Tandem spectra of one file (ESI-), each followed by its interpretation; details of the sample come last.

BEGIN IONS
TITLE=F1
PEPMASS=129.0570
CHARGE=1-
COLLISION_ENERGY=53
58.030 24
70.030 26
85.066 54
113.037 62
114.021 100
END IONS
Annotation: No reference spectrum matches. No confident formula. RT = 12.4 min

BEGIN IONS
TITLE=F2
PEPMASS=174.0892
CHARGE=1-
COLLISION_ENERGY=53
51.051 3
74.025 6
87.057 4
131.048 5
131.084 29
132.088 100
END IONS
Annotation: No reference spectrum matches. No confident formula. Mass differences fit HNCO to 131.084. RT = 12.7 min

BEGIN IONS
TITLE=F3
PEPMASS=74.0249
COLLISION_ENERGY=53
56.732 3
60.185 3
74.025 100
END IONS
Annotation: Ion formula probably C2H4NO2-. Possibly formed in the source. RT = 12.2 min

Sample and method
Source: Rattus norvegicus
Acquired on: Thermo Q Exactive Orbitrap
Health: control (group housed)
Material: serum
Dose: 15 mg/kg/day
Time: 3 weeks treatment
Treatment: fluoxetine
Sample: group: Control
Title: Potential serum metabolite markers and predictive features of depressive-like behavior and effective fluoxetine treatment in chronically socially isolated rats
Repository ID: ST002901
